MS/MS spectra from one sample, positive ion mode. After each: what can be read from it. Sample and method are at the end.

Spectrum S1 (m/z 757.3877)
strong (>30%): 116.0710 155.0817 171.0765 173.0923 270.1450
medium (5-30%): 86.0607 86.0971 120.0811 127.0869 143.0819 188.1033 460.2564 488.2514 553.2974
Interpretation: Ion formula probably C36H53N8O10+. Retention time: 219 s.
Peaks:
270.1450 C12H20N3O4+
188.1033 C7H14N3O3+
173.0923 C7H13N2O3+
171.0765 C7H11N2O3+
155.0817 C7H11N2O2+
143.0819 C6H11N2O2+
127.0869 C6H11N2O+
120.0811 C8H10N+
116.0710 C5H10NO2+
86.0971 C5H12N+
86.0607 C4H8NO+

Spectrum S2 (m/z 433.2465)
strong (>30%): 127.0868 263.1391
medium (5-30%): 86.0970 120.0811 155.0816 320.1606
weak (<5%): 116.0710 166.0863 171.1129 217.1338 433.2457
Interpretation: Formula candidates: C22H33N4O5+, score 0.11. Small ions: 155.0816 C7H11N2O2+, 127.0868 C6H11N2O+, 120.0811 C8H10N+, 86.0970 C5H12N+. Commonly read as 86.0970 (leucine or isoleucine immonium), though other structures fit. Retention time: 200 s.

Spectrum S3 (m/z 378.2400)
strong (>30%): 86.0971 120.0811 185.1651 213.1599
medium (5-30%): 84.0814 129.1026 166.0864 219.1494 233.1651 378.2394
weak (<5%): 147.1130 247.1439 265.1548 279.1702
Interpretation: Tentatively Ile-Val-Phe, CCC(C)C(N)C(=O)NC(C(=O)NC(Cc1ccccc1)C(=O)O)C(C)C or a related isomer (C20H31N3O4, [M+H]+). Class: Polypeptides. Retention time: 202 s.
Candidates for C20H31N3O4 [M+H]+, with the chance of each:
Ile-Val-Phe, CCC(C)C(N)C(=O)NC(C(=O)NC(Cc1ccccc1)C(=O)O)C(C)C: 0.13
Leu-Val-Phe, CC(C)CC(N)C(=O)NC(C(=O)NC(Cc1ccccc1)C(=O)O)C(C)C: 0.10
Val-Leu-Phe, CC(C)CC(NC(=O)C(N)C(C)C)C(=O)NC(Cc1ccccc1)C(=O)O: 0.07
Val-Ile-Phe, CCC(C)C(NC(=O)C(N)C(C)C)C(=O)NC(Cc1ccccc1)C(=O)O: 0.06
something else: 0.64
Peaks:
378.2394 precursor
279.1702 C15H23N2O3+ loss of C5H9NO
265.1548 C14H21N2O3+
247.1439 C14H19N2O2+
233.1651 C14H21N2O+
219.1494 C13H19N2O+
213.1599 C11H21N2O2+
185.1651 C10H21N2O+
166.0864 C9H12NO2+
147.1130 C6H15N2O2+
129.1026 C6H13N2O+
120.0811 C8H10N+
86.0971 C5H12N+
84.0814 C5H10N+

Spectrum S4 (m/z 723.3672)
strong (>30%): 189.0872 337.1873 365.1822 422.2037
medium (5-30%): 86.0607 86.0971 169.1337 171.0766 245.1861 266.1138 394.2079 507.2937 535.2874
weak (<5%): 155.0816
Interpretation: Small ions: 171.0766 C7H11N2O3+, 86.0971 C5H12N+, 86.0607 C4H8NO+. Commonly read as 86.0971 (leucine or isoleucine immonium), though other structures fit. Retention time: 203 s.

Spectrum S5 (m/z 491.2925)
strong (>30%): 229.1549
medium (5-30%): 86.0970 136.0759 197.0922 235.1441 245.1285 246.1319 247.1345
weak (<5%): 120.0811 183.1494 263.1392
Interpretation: Small ions: 136.0759 C8H10NO+, 86.0970 C5H12N+. Commonly read as 136.0759 (tyrosine immonium), though other structures fit. Retention time: 206 s.

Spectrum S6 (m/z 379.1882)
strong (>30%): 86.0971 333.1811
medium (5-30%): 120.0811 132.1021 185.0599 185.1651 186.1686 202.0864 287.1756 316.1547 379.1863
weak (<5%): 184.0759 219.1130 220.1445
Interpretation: Ion C19H27N2O6+, likely [M+H]+ of C19H26N2O6; structure open. Retention time: 200 s.
Peaks:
379.1863 precursor
333.1811 C18H25N2O4+ loss of CH2O2
316.1547 C18H22NO4+ loss of CH5NO2
287.1756 C17H23N2O2+ loss of C2H4O4
202.0864 C12H12NO2+
185.1651 C10H21N2O+
185.0599 C12H9O2+
184.0759 C12H10NO+
132.1021 C6H14NO2+
120.0811 C8H10N+
86.0971 C5H12N+

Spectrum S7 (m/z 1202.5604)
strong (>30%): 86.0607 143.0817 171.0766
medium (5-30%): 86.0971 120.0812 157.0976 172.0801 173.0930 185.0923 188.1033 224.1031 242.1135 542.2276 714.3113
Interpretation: Small ions: 171.0766 C7H11N2O3+, 157.0976 C7H13N2O2+, 143.0817 C6H11N2O2+, 120.0812 C8H10N+, 86.0971 C5H12N+, 86.0607 C4H8NO+. Commonly read as 86.0971 (leucine or isoleucine immonium), though other structures fit. Retention time: 200 s.

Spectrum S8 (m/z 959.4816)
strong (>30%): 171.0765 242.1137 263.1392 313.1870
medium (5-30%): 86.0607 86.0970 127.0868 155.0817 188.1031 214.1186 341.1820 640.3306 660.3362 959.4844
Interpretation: Ion formula probably C44H67N10O14+. Retention time: 209 s.
Peaks:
959.4844 precursor
263.1392 C14H19N2O3+
242.1137 C10H16N3O4+
214.1186 C9H16N3O3+
188.1031 C7H14N3O3+
171.0765 C7H11N2O3+
155.0817 C7H11N2O2+
127.0868 C6H11N2O+
86.0970 C5H12N+
86.0607 C4H8NO+

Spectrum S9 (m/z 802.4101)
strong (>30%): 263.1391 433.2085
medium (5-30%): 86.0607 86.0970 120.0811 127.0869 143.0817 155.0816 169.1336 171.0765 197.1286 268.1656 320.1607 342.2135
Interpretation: Ion formula probably C37H56N9O11+. Retention time: 211 s.
Peaks:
268.1656 C13H22N3O3+
263.1391 C14H19N2O3+
197.1286 C10H17N2O2+
171.0765 C7H11N2O3+
169.1336 C9H17N2O+
155.0816 C7H11N2O2+
143.0817 C6H11N2O2+
127.0869 C6H11N2O+
120.0811 C8H10N+
86.0970 C5H12N+
86.0607 C4H8NO+

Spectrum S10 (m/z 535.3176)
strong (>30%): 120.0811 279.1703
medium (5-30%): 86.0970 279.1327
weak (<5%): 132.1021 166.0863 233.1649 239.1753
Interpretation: Small ions: 120.0811 C8H10N+, 86.0970 C5H12N+. Commonly read as 120.0811 (phenylalanine immonium), though other structures fit. Retention time: 216 s.

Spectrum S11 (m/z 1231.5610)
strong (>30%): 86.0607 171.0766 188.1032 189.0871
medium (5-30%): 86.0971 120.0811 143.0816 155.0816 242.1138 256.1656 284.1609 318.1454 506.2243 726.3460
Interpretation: Small ions: 171.0766 C7H11N2O3+, 155.0816 C7H11N2O2+, 143.0816 C6H11N2O2+, 120.0811 C8H10N+, 86.0971 C5H12N+, 86.0607 C4H8NO+. Commonly read as 120.0811 (phenylalanine immonium), 86.0971 (leucine or isoleucine immonium), though other structures fit. Retention time: 200 s.

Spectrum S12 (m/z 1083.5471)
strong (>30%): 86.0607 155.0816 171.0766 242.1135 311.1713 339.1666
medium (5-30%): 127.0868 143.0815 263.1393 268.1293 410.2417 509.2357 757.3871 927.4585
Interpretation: Small ions: 171.0766 C7H11N2O3+, 155.0816 C7H11N2O2+, 143.0815 C6H11N2O2+, 127.0868 C6H11N2O+, 86.0607 C4H8NO+. Retention time: 206 s.

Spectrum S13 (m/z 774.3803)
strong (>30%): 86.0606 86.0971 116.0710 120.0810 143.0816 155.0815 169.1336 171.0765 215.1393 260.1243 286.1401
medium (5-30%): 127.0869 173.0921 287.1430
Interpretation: Small ions: 173.0921 C7H13N2O3+, 171.0765 C7H11N2O3+, 143.0816 C6H11N2O2+, 127.0869 C6H11N2O+, 120.0810 C8H10N+, 116.0710 C5H10NO2+, 86.0971 C5H12N+, 86.0606 C4H8NO+. Commonly read as 120.0810 (phenylalanine immonium), 86.0971 (leucine or isoleucine immonium), though other structures fit. Retention time: 210 s.

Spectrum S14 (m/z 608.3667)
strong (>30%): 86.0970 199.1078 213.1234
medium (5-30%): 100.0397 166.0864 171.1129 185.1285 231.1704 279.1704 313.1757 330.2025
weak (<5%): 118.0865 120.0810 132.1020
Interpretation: Small ions: 100.0397 C4H6NO2+, 86.0970 C5H12N+. Commonly read as 86.0970 (leucine or isoleucine immonium), though other structures fit. Retention time: 209 s.

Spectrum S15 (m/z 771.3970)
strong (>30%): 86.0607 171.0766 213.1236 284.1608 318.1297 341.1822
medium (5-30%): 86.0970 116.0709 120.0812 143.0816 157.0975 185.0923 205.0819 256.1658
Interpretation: Small ions: 171.0766 C7H11N2O3+, 157.0975 C7H13N2O2+, 143.0816 C6H11N2O2+, 120.0812 C8H10N+, 116.0709 C5H10NO2+, 86.0970 C5H12N+, 86.0607 C4H8NO+. Commonly read as 120.0812 (phenylalanine immonium), 86.0970 (leucine or isoleucine immonium), though other structures fit. Retention time: 217 s.

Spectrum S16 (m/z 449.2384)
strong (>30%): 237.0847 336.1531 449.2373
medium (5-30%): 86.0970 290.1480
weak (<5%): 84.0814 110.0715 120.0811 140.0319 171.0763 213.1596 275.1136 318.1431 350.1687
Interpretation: Ion C20H34N4NaO6+, likely [M+Na]+ of C20H34N4O6; structure open. Retention time: 222 s.
Peaks:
449.2373 precursor
350.1687 C15H25N3NaO5+ loss of C5H9NO
336.1531 C14H23N3NaO5+
290.1480 C13H21N3NaO3+
237.0847 C9H14N2NaO4+
120.0811 C8H10N+
86.0970 C5H12N+

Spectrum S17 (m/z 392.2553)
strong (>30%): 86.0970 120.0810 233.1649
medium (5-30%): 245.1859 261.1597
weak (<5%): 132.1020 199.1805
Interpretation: Tentatively Phe-Leu-Ile, CCC(C)C(NC(=O)C(CC(C)C)NC(=O)C(N)Cc1ccccc1)C(=O)O or a related isomer (C21H33N3O4, [M+H]+). Retention time: 222 s.
Peaks:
261.1597 C15H21N2O2+
245.1859 C12H25N2O3+
233.1649 C14H21N2O+
120.0810 C8H10N+
86.0970 C5H12N+

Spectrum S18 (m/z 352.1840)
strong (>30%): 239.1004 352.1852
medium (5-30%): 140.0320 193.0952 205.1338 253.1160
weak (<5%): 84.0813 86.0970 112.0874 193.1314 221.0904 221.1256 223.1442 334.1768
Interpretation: Ion formula probably C15H27N3NaO5+. Retention time: 210 s.
Peaks:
352.1852 precursor
253.1160 C10H18N2NaO4+ loss of C5H9NO
239.1004 C9H16N2NaO4+
221.0904 C9H14N2NaO3+
205.1338 C12H17N2O+
193.0952 C8H14N2NaO2+
140.0320 C4H7NNaO3+
112.0874 C5H10N3+
86.0970 C5H12N+

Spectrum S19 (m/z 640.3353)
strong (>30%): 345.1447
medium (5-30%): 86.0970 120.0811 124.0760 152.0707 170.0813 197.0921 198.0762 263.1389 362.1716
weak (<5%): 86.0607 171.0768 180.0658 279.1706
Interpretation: Small ions: 124.0760 C7H10NO+, 120.0811 C8H10N+, 86.0970 C5H12N+. Retention time: 223 s.

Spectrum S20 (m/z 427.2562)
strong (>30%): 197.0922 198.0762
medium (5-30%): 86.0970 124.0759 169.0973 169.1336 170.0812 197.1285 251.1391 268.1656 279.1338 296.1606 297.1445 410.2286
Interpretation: Ion C20H35N4O6+, likely [M+H]+ of C20H34N4O6; structure open. This ion alone may not settle the call. Retention time: 220 s.
Peaks:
410.2286 C20H32N3O6+ loss of NH3
297.1445 C14H21N2O5+
296.1606 C14H22N3O4+
279.1338 C14H19N2O4+
268.1656 C13H22N3O3+
251.1391 C13H19N2O3+
198.0762 C9H12NO4+
197.1285 C10H17N2O2+
197.0922 C9H13N2O3+
170.0812 C8H12NO3+
169.1336 C9H17N2O+
169.0973 C8H13N2O2+
124.0759 C7H10NO+
86.0970 C5H12N+

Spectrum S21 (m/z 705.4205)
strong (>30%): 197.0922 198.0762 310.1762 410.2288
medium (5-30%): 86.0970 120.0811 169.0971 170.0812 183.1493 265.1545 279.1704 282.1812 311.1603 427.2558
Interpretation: Small ions: 120.0811 C8H10N+, 86.0970 C5H12N+. Commonly read as 120.0811 (phenylalanine immonium), though other structures fit. Retention time: 214 s.

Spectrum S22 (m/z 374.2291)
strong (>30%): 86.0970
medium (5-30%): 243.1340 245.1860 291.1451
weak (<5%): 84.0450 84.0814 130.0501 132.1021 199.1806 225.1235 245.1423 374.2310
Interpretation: Tentatively CC(C)CC(NC(=O)C(CC(C)C)NC(=O)CCC(N)C(=O)O)C(=O)O or a related isomer (C17H31N3O6, [M+H]+). Class: Carboxylic acids and derivatives. Retention time: 209 s.
Candidates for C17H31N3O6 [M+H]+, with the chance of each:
CC(C)CC(NC(=O)C(CC(C)C)NC(=O)CCC(N)C(=O)O)C(=O)O: 0.41
CCCCC(NC(=O)C(CC(C)C)NC(=O)CCC(N)C(=O)O)C(=O)O: 0.04
something else: 0.55
Peaks:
374.2310 precursor
245.1860 C12H25N2O3+
243.1340 C11H19N2O4+
132.1021 C6H14NO2+
86.0970 C5H12N+

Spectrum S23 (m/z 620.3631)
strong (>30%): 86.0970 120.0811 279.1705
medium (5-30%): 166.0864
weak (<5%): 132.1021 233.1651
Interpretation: Ion formula probably C31H50N5O8+. This scan alone may not settle the call. Retention time: 211 s.
Peaks:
279.1705 C15H23N2O3+
233.1651 C14H21N2O+
166.0864 C9H12NO2+
132.1021 C6H14NO2+
120.0811 C8H10N+
86.0970 C5H12N+

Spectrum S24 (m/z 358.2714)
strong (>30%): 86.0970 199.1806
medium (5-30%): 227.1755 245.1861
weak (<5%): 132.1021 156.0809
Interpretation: Ion C18H36N3O4+, likely [M+H]+ of C18H35N3O4; structure open. Retention time: 203 s.
Candidates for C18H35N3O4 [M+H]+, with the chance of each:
Leu-leu-leu, CC(C)CC(N)C(=O)NC(CC(C)C)C(=O)NC(CC(C)C)C(=O)O: 0.15
Ile-Ile-Ile, CCC(C)C(N)C(=O)NC(C(=O)NC(C(=O)O)C(C)CC)C(C)CC: 0.04
something else: 0.81
Peaks:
245.1861 C12H25N2O3+
227.1755 C12H23N2O2+
199.1806 C11H23N2O+
86.0970 C5H12N+

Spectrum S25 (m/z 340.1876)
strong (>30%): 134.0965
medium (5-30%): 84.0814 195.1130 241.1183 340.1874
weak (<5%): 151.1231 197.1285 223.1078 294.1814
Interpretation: Formula candidates: C16H26N3O5+, score 0.88. Top candidate: [M+H]+ of C16H25N3O5. If C16H26N3O5+: assigned ions: 294.1814 C15H24N3O3+, 241.1183 C11H17N2O4+, 223.1078 C11H15N2O3+, 197.1285 C10H17N2O2+, 195.1130 C10H15N2O2+, 134.0965 C9H12N+, 84.0814 C5H10N+. Retention time: 199 s.

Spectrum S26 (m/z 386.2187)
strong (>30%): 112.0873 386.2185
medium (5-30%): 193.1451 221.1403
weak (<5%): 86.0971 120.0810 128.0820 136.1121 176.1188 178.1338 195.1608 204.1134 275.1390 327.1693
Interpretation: Ion C20H28N5O3+, likely [M+H]+ of C20H27N5O3; structure open. Retention time: 217 s.
Peaks:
386.2185 precursor
275.1390 C15H19N2O3+
204.1134 C11H14N3O+
195.1608 C10H19N4+
193.1451 C10H17N4+
178.1338 C10H16N3+
176.1188 C10H14N3+
136.1121 C9H14N+
128.0820 C5H10N3O+
120.0810 C8H10N+
112.0873 C5H10N3+
86.0971 C5H12N+

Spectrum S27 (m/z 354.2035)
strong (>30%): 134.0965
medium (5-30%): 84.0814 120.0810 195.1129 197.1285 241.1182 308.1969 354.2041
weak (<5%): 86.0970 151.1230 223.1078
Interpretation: Formula candidates: C17H28N3O5+, score 0.58. Top candidate: [M+H]+ of C17H27N3O5. If C17H28N3O5+: assigned ions: 308.1969 C16H26N3O3+, 241.1182 C11H17N2O4+, 223.1078 C11H15N2O3+, 197.1285 C10H17N2O2+, 195.1129 C10H15N2O2+, 134.0965 C9H12N+, 120.0810 C8H10N+, 84.0814 C5H10N+. Retention time: 223 s.

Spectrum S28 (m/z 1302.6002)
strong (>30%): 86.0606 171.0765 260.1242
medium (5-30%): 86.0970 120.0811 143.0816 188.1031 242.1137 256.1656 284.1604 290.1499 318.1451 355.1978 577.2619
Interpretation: Small ions: 171.0765 C7H11N2O3+, 143.0816 C6H11N2O2+, 120.0811 C8H10N+, 86.0970 C5H12N+, 86.0606 C4H8NO+. Commonly read as 120.0811 (phenylalanine immonium), though other structures fit. Retention time: 205 s.

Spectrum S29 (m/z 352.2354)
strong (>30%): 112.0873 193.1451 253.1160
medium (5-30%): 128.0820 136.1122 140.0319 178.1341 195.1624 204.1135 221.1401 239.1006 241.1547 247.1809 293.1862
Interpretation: Small ions: 136.1122 C9H14N+, 128.0820 C5H10N3O+. Retention time: 202 s.

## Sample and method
Instrument: Q Exactive
Preparation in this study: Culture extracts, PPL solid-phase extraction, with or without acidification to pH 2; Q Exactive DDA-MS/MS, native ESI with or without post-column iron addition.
Sample: medium: iron-free medium; method: native ESI with post-column iron addition; extract: PPL SPE, acidified to pH 2; run type: medium control
Project: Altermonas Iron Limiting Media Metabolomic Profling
